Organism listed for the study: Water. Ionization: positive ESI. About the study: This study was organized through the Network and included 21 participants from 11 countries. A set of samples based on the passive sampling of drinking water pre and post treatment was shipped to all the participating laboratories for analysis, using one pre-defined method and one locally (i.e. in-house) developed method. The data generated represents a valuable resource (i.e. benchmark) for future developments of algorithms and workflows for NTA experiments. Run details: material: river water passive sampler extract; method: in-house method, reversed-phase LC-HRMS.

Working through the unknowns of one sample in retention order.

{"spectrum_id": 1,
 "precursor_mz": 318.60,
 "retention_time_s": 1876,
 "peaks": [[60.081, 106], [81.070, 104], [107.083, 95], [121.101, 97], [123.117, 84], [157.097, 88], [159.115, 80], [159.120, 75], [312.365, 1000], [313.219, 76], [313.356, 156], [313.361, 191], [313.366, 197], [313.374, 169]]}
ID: Low-mass fragments fit 81.070 C6H9+, 60.081 C3H10N+. No confident formula. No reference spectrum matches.

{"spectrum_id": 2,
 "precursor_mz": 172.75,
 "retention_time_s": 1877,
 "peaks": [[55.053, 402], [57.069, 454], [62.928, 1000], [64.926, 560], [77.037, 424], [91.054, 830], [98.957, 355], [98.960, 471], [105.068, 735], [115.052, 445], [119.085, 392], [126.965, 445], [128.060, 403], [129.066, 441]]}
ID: No confident formula. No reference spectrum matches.

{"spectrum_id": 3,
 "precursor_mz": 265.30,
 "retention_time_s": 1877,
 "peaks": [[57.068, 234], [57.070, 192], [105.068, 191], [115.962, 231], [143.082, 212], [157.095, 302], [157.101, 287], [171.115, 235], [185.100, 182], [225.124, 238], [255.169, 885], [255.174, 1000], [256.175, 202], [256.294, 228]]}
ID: Low-mass fragments fit 57.070 C4H9+. No confident formula. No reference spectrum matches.

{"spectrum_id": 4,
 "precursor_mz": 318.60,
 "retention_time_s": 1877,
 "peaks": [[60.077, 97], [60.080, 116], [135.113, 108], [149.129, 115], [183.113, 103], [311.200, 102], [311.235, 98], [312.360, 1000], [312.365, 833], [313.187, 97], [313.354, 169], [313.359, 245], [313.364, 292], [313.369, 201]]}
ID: No confident formula. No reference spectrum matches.

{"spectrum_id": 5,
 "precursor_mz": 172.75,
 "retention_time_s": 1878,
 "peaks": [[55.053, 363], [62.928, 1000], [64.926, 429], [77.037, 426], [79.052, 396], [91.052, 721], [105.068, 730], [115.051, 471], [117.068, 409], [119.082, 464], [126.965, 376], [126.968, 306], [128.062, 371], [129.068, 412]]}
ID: No confident formula. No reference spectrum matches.

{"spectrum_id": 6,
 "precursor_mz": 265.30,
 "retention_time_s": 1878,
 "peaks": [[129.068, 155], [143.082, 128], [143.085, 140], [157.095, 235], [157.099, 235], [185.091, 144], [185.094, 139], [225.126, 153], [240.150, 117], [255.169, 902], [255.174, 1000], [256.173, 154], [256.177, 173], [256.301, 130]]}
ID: No confident formula. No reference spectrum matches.

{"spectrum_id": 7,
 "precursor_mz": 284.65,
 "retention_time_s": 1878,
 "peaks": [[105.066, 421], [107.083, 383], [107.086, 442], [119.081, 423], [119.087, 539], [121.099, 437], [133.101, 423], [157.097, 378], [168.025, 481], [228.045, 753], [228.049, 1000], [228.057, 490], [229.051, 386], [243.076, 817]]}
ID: No confident formula. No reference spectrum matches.

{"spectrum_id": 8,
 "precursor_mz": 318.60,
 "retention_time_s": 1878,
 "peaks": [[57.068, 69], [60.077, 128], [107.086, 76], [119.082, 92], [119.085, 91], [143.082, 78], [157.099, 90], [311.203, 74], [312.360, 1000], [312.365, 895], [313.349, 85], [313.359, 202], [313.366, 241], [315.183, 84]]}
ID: No confident formula. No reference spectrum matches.

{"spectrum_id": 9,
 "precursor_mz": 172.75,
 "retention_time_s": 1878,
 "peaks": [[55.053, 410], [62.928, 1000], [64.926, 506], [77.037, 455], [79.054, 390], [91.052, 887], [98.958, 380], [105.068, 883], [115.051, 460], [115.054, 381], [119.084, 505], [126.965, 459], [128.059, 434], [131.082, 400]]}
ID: No confident formula. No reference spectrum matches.

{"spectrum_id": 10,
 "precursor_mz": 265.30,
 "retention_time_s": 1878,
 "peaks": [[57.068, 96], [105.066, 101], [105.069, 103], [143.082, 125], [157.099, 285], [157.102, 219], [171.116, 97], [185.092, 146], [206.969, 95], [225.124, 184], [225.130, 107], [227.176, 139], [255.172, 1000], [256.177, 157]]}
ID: No confident formula. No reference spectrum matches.

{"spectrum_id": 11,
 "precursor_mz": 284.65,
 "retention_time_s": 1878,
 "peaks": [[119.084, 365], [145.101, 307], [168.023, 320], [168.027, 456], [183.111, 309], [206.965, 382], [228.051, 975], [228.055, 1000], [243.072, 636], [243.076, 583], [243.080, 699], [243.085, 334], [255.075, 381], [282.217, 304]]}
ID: No confident formula. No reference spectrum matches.

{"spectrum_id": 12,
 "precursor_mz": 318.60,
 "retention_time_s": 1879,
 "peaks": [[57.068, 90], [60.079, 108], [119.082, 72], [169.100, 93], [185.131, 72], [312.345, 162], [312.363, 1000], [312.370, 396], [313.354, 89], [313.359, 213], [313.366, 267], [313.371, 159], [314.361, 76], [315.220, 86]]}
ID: No confident formula. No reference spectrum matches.

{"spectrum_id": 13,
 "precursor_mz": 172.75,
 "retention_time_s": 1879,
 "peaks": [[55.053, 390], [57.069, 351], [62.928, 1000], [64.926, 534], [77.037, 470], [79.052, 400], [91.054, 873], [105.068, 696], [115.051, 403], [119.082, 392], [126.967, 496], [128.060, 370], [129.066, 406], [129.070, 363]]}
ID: No confident formula. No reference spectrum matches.

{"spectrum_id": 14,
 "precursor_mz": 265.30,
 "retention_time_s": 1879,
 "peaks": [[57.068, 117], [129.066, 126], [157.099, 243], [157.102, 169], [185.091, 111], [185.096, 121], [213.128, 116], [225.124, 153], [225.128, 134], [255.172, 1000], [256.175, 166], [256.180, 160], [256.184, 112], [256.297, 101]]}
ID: No confident formula. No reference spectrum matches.

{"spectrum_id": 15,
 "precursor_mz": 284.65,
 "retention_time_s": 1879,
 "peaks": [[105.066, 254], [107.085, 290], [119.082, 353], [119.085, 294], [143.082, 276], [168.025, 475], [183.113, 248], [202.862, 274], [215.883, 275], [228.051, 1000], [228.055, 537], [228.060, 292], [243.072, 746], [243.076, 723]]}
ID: No confident formula. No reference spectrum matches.

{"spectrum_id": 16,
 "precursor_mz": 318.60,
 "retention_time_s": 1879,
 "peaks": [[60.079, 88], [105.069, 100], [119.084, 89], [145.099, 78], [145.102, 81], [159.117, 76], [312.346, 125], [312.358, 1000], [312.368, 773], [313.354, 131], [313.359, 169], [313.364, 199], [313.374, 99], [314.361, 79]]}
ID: No confident formula. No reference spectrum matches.

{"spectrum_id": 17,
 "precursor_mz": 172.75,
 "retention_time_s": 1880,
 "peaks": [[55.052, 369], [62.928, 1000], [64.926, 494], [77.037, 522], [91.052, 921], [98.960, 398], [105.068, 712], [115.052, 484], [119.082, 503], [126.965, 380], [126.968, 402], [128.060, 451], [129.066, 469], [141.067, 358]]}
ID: No confident formula. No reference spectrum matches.

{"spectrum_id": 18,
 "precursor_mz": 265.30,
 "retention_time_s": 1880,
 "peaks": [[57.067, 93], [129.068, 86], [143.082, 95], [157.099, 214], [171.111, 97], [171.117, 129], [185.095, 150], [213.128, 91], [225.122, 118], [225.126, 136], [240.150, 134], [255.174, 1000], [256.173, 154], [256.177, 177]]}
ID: No confident formula. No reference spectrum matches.

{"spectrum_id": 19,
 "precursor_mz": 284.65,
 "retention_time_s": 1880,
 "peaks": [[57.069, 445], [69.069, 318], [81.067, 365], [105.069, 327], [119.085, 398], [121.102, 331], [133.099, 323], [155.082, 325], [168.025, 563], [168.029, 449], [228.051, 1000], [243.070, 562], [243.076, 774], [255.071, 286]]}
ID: No confident formula. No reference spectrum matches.

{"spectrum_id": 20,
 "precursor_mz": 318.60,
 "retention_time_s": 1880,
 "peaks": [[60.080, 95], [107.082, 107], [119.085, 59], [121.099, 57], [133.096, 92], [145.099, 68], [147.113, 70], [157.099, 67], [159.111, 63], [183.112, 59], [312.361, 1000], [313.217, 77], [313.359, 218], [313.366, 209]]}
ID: Low-mass fragments fit 107.082 C3H11N2O2+. No confident formula. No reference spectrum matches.

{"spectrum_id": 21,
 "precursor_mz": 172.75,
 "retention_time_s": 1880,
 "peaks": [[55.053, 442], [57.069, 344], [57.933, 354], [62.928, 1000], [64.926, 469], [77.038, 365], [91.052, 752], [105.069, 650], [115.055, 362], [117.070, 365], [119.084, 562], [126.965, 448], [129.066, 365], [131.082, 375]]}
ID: No confident formula. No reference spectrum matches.

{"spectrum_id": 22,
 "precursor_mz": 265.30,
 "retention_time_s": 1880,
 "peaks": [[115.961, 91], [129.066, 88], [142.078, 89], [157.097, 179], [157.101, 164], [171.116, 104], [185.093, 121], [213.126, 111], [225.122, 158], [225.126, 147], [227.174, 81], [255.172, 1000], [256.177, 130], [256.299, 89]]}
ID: No confident formula. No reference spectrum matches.

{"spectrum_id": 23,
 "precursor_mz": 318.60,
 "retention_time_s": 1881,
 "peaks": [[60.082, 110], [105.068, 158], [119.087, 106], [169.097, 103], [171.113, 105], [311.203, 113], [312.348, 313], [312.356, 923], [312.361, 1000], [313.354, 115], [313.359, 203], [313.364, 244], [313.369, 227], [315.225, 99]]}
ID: No confident formula. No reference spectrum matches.

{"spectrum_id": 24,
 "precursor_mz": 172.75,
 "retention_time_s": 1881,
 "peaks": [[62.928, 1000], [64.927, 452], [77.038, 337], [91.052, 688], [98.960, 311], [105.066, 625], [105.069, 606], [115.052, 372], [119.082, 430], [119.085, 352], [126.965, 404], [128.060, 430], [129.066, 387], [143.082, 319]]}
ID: No confident formula. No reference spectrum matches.

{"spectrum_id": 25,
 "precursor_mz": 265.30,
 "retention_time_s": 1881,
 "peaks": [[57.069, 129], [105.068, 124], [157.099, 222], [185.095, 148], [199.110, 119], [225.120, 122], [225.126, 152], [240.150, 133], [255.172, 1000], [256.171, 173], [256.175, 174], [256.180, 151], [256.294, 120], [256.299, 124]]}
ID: No confident formula. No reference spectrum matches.

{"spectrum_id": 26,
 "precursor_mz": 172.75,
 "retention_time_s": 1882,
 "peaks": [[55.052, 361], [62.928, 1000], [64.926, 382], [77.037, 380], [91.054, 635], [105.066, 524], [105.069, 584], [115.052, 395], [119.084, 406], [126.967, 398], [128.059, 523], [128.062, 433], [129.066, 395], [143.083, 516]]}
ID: No confident formula. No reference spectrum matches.

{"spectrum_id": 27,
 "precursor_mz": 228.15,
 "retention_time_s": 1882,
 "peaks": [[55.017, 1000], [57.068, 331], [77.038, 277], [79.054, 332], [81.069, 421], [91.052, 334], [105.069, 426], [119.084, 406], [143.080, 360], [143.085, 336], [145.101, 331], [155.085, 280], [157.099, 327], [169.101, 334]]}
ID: Low-mass fragments fit 155.085 C12H11+, 77.038 C6H5+. No confident formula. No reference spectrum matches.

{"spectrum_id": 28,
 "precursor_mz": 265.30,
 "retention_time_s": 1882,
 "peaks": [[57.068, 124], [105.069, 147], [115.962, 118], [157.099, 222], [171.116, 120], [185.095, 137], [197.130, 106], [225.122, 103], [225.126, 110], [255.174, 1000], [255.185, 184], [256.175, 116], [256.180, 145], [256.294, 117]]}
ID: No confident formula. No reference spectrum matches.

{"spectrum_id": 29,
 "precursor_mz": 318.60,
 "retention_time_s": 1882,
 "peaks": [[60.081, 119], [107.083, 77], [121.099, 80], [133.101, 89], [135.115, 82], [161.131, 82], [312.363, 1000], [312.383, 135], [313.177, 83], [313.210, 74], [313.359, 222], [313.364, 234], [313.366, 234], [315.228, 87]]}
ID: Low-mass fragments fit 60.081 C3H10N+. No confident formula. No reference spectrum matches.
